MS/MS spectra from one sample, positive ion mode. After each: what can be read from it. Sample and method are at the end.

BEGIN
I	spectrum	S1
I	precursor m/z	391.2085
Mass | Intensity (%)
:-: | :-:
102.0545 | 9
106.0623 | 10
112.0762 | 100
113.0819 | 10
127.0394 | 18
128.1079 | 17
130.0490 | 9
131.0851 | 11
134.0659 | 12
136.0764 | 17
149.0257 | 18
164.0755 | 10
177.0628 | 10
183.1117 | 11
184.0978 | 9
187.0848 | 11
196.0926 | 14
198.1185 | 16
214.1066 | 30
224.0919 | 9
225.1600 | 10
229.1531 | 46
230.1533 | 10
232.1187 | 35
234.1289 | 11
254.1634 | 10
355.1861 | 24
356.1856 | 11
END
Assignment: Mass differences fit 2 H2O to 355.1861. Fragments with one fitting formula: 136.0764 C8H10NO+, 131.0851 C10H11+, 128.1079 C7H14NO+, 102.0545 C4H8NO2+. Often a marker: 136.0764 (tyrosine immonium); isomers are possible. Formula: undetermined. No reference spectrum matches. Retention 1038 s.

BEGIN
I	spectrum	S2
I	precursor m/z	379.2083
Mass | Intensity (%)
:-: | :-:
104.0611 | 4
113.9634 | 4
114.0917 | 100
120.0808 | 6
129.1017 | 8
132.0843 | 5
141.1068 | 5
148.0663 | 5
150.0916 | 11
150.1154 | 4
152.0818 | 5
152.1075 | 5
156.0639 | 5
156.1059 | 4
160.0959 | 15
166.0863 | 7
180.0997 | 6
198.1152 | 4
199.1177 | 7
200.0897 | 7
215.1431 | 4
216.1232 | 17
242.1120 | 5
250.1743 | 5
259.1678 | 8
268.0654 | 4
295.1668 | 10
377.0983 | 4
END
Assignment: Tentative composition C16H31N2O8+. This scan alone may not settle the call. Estimated probability 0.67. Retention 994 s.
Assigned peaks: 295.1668 C15H23N2O4+; 216.1232 C10H18NO4+; 215.1431 C15H19O+; 166.0863 C9H12NO2+; 152.1075 C9H14NO+; 150.0916 C9H12NO+; 129.1017 C6H13N2O+; 120.0808 C8H10N+; 114.0917 C6H12NO+

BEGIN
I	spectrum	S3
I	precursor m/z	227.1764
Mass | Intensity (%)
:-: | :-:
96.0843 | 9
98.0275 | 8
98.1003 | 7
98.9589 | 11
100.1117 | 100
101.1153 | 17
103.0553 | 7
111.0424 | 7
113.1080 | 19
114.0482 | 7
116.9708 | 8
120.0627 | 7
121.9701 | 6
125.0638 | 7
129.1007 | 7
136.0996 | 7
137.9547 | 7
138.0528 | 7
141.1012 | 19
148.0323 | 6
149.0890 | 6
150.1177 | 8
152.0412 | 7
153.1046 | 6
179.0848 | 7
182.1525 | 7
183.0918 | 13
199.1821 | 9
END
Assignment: Tentative composition C12H23N2O2+. Estimated probability 0.78. Retention 980 s.
Assigned peaks: 199.1821 C11H23N2O+; 113.1080 C6H13N2+; 103.0553 C8H7+; 100.1117 C6H14N+

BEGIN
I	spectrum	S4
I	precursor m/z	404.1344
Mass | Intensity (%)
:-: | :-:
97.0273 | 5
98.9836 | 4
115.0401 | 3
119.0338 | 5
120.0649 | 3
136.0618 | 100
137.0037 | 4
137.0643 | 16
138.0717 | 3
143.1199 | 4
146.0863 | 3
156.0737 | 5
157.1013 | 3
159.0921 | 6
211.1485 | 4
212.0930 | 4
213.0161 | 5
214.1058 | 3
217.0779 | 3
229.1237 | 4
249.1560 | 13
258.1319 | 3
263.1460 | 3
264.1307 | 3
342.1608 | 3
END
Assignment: [M+H]+ of C14H22N5O7P; a weak lead is B-Factor, CCCCOP(=O)(O)OC1C(CO)OC(n2cnc3c(N)ncnc32)C1O or something close to it. This scan alone may not settle the call. Estimated probability 0.50. Retention 979 s.
Possible structures for C14H22N5O7P [M+H]+ (probability): B-Factor, CCCCOP(=O)(O)OC1C(CO)OC(n2cnc3c(N)ncnc32)C1O: 18%; other: 82%
Assigned peaks: 159.0921 C10H11N2+; 136.0618 C5H6N5+; 119.0338 C4H7O4+; 98.9836 H4O4P+

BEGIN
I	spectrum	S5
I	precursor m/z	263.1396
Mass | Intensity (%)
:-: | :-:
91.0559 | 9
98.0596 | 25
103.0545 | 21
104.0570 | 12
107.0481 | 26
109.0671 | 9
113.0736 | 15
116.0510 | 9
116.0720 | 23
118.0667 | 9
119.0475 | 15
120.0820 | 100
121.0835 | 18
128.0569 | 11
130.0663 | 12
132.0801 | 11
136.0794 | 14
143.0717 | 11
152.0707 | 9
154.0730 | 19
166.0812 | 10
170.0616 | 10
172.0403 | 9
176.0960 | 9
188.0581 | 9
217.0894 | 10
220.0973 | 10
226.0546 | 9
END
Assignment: Tentative composition C14H19N2O3+. Estimated probability 0.55. Retention 995 s.
Assigned peaks: 220.0973 C12H14NO3+; 154.0730 C7H10N2O2+•; 152.0707 C8H10NO2+; 143.0717 C7H11O3+; 132.0801 C9H10N+; 130.0663 C9H8N+; 120.0820 C8H10N+; 103.0545 C8H7+; 98.0596 C5H8NO+

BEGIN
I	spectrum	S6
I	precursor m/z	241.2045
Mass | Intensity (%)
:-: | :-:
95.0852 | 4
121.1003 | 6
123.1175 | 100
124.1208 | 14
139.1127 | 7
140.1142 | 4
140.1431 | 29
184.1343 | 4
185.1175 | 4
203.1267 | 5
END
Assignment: Formula: undetermined. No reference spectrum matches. Retention 1117 s.

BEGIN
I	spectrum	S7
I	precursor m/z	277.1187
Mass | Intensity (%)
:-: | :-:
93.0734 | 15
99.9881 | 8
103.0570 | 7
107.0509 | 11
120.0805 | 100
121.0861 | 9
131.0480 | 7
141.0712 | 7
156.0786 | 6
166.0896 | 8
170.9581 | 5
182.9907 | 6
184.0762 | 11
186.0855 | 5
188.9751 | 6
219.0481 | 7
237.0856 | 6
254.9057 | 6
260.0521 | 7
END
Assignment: Ion C14H17N2O4+, likely [M+H]+ of C14H16N2O4; structure open. Estimated probability 0.90. Retention 1136 s.
Assigned peaks: 184.0762 C12H10NO+; 141.0712 C11H9+; 120.0805 C8H10N+

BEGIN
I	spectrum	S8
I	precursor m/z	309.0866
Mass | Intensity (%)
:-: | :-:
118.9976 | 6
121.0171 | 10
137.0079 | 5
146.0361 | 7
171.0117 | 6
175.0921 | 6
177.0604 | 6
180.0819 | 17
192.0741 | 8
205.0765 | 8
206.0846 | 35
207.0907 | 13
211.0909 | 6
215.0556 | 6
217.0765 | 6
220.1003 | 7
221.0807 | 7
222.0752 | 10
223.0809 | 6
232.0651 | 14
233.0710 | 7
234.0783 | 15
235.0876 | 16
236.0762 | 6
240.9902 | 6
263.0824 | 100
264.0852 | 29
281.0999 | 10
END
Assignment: Likely Flazin, O=C(O)c1cc2c([nH]c3ccccc32)c(-c2ccc(CO)o2)n1 (C17H12N2O4, [M+H]+). Estimated probability 0.76. Retention 1403 s.
Possible structures for C17H12N2O4 [M+H]+ (probability): Flazin, O=C(O)c1cc2c([nH]c3ccccc32)c(-c2ccc(CO)o2)n1: 76%; other: 24%
Assigned peaks: 263.0824 C16H11N2O2+; 235.0876 C15H11N2O+; 234.0783 C15H10N2O+•; 233.0710 C15H9N2O+; 232.0651 C15H8N2O+•; 217.0765 C15H9N2+; 206.0846 C14H10N2+•; 205.0765 C14H9N2+; 180.0819 C13H10N+

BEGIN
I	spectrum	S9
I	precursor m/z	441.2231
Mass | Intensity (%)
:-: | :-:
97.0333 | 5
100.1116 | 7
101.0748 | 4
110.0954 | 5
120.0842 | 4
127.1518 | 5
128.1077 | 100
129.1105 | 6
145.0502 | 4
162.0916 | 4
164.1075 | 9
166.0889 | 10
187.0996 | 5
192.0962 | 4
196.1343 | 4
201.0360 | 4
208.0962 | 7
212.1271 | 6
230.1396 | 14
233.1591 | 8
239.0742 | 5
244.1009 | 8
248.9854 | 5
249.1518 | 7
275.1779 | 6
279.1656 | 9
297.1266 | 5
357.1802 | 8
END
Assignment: Fragments with one fitting formula: 128.1077 C7H14NO+, 100.1116 C6H14N+. Formula: undetermined. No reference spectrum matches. Retention 1190 s.

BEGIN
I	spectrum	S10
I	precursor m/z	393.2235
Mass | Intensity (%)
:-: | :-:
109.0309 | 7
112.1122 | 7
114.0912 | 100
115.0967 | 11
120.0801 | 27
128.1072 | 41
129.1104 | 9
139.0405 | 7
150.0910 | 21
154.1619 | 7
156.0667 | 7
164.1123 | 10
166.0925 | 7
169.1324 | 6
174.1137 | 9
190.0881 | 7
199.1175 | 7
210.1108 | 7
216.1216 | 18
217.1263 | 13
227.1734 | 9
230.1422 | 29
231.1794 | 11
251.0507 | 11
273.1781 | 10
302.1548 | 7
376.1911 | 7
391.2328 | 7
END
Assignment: Fragments with one fitting formula: 174.1137 C8H16NO3+, 156.0667 C7H10NO3+, 112.1122 C7H14N+. Formula: undetermined. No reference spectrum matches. Retention 1081 s.

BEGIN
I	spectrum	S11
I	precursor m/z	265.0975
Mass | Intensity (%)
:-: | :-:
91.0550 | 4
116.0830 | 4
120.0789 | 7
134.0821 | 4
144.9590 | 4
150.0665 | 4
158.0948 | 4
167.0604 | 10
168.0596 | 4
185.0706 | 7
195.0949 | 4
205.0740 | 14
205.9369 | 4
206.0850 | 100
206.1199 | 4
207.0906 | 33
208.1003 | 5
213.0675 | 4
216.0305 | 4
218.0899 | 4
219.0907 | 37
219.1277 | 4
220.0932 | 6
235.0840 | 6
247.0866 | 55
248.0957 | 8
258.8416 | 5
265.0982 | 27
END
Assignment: Likely Perlolyrine, OCc1ccc(-c2nccc3c2[nH]c2ccccc23)o1 (C16H12N2O2, [M+H]+). Estimated probability 0.72. Retention 1095 s.
Possible structures for C16H12N2O2 [M+H]+ (probability): Perlolyrine, OCc1ccc(-c2nccc3c2[nH]c2ccccc23)o1: 72%; other: 28%
Assigned peaks: 265.0982 precursor; 247.0866 C16H11N2O+; 206.0850 C14H10N2+•; 185.0706 C11H9N2O+; 167.0604 C11H7N2+ (piece *c1nccc2c1[nH]c1ccccc12); 91.0550 C7H7+

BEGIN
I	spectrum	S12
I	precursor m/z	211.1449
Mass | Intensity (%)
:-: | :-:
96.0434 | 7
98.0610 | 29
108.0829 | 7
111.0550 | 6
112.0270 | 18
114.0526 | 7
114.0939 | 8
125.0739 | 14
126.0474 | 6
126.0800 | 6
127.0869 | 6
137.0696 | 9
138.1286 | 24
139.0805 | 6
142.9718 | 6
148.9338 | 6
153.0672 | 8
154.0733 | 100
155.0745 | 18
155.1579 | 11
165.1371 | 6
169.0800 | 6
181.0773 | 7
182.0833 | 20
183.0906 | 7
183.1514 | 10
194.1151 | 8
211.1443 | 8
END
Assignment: [M+H]+ of C11H18N2O2; a weak lead is Cyclo(proline-leucine), CC(C)CC1NC(=O)C2CCCN2C1=O or something close to it. This scan alone may not settle the call. Estimated probability 0.57. Retention 1112 s.
Possible structures for C11H18N2O2 [M+H]+ (probability): Cyclo(proline-leucine), CC(C)CC1NC(=O)C2CCCN2C1=O: 32%; other: 68%
Assigned peaks: 211.1443 precursor; 154.0733 C7H10N2O2+•; 153.0672 C7H9N2O2+; 138.1286 C9H16N+; 127.0869 C6H11N2O+; 112.0270 C4H4N2O2+•; 111.0550 C5H7N2O+; 98.0610 C5H8NO+

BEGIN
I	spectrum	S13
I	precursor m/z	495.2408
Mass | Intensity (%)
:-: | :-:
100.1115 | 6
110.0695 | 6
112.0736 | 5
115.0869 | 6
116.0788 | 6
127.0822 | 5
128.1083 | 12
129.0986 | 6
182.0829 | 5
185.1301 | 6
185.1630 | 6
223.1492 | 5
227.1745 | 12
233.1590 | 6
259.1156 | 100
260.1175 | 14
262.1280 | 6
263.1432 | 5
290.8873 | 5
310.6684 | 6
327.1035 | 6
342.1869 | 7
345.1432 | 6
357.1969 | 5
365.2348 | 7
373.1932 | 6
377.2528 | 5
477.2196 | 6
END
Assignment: Fragments with one fitting formula: 128.1083 C7H14NO+, 115.0869 C5H11N2O+, 100.1115 C6H14N+. Formula: undetermined. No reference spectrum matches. Retention 1035 s.

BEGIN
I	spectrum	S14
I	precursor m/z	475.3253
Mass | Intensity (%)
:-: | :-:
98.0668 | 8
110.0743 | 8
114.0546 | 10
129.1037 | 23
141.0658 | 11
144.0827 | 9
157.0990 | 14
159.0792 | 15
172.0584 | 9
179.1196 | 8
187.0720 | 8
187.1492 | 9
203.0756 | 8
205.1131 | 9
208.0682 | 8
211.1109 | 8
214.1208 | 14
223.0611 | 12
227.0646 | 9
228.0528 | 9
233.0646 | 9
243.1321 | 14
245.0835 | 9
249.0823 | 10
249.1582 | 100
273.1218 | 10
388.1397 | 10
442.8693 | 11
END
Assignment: Fragments with one fitting formula: 141.0658 C6H9N2O2+, 114.0546 C5H8NO2+. Formula: undetermined. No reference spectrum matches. Retention 982 s.

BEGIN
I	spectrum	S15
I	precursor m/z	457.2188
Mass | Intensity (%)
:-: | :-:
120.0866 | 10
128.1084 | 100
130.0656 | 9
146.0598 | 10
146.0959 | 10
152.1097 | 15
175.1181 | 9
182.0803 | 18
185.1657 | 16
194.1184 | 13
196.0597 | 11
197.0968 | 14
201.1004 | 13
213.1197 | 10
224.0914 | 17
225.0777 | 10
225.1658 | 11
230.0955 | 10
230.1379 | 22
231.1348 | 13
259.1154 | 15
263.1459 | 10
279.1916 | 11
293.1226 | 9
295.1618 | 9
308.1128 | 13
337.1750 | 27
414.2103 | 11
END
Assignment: Fragments with one fitting formula: 130.0656 C9H8N+. Formula: undetermined. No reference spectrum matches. Retention 1029 s.

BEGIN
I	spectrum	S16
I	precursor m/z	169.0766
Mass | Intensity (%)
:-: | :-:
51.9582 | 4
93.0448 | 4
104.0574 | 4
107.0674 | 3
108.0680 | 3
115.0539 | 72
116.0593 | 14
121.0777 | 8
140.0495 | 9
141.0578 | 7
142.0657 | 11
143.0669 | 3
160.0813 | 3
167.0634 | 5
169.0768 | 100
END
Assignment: [M+H]+ of C11H8N2; best candidate, uncertain: Norharman, c1ccc2c(c1)[nH]c1cnccc12. Estimated probability 0.60. Retention 997 s.
Possible structures for C11H8N2 [M+H]+ (probability): Norharman, c1ccc2c(c1)[nH]c1cnccc12: 60%; Carboline, c1ccc2c(c1)[nH]c1ncccc12: 4%; other: 36%
Assigned peaks: 169.0768 precursor; 142.0657 C10H8N+; 141.0578 C10H7N+•; 140.0495 C10H6N+; 115.0539 C9H7+; 93.0448 C5H5N2+

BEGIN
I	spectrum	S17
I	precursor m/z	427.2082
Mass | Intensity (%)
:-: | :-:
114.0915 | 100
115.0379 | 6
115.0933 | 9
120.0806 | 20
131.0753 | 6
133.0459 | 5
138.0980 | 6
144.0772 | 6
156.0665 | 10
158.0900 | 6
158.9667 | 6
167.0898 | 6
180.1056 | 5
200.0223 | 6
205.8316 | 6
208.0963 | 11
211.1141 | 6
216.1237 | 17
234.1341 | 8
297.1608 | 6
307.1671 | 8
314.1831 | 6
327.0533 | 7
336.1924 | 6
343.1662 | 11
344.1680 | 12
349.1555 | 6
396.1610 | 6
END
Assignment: Fragments with one fitting formula: 156.0665 C7H10NO3+, 120.0806 C8H10N+. Often a marker: 120.0806 (phenylalanine immonium); isomers are possible. Formula: undetermined. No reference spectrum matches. Retention 1117 s.

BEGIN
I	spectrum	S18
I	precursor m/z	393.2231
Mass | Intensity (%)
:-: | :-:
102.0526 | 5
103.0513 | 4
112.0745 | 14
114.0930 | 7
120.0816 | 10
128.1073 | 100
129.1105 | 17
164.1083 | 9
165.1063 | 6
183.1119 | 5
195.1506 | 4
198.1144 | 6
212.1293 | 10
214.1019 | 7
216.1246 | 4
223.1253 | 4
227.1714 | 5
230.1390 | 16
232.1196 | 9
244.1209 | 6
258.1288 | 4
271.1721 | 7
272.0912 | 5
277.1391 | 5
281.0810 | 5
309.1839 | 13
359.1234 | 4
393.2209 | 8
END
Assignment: Fragments with one fitting formula: 164.1083 C10H14NO+, 120.0816 C8H10N+. Formula: undetermined. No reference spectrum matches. Retention 1053 s.

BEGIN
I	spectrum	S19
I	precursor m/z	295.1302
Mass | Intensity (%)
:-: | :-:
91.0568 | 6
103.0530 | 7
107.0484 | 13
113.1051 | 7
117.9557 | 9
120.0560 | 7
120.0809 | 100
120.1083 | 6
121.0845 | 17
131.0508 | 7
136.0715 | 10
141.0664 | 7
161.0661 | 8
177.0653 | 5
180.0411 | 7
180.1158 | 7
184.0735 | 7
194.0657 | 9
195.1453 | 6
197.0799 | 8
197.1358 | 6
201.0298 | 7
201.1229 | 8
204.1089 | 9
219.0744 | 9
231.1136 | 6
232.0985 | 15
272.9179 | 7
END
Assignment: Ion C14H19N2O5+, likely [M+H]+ of C14H18N2O5; structure open. Likely class: Carboxylic acids and derivatives. Estimated probability 0.84. Retention 992 s.
Possible structures for C14H18N2O5 [M+H]+ (probability): Glutamylphenylalanine, NC(CCC(=O)NC(Cc1ccccc1)C(=O)O)C(=O)O: 20%; other: 80%
Assigned peaks: 232.0985 C13H14NO3+; 231.1136 C13H15N2O2+; 197.0799 C10H13O4+; 177.0653 C9H9N2O2+; 141.0664 C6H9N2O2+; 120.0809 C8H10N+; 107.0484 C7H7O+

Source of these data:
Source: Pseudomonas aeruginosa
MS platform: maXis
Preparation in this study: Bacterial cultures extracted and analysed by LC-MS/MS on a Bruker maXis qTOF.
Genotype: phzF2 transposon insertion mutant
Strain: PAO1 phzF2 transposon mutant
Study: Paeruginosa PAO1 - PhzF2 metabolomics
Accession: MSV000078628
